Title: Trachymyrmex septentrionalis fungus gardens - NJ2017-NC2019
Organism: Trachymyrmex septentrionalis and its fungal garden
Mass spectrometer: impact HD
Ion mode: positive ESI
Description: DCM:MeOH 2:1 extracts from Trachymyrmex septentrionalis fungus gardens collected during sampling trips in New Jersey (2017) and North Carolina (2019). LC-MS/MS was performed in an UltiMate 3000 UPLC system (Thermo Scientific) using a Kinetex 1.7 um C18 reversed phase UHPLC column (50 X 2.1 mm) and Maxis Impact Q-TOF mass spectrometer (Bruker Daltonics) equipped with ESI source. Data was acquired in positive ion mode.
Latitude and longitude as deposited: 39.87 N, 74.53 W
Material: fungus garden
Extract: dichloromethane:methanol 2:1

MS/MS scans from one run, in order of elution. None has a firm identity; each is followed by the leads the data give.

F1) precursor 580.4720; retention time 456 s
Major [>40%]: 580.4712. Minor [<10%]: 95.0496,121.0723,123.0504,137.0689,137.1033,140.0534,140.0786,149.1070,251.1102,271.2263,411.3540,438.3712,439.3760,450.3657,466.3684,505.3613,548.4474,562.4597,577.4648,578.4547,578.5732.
Losses from the precursor: H2O to 562.4597. Fragments with one fitting formula: 149.1070 C9H13N2+, 95.0496 C6H7O+.

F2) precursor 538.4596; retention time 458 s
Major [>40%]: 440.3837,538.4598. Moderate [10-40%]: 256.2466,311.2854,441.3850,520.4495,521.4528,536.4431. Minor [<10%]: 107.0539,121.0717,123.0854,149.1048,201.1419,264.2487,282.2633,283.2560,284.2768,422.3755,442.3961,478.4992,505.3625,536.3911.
Tentative formulas, best first: C31H60N3O4+ (score 0.15, explains 34%).

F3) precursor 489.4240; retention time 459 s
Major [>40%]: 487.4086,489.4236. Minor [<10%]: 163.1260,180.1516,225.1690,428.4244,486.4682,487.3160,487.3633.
Tentative formulas, best first: C31H57N2S+ (score 0.19, explains 53%).
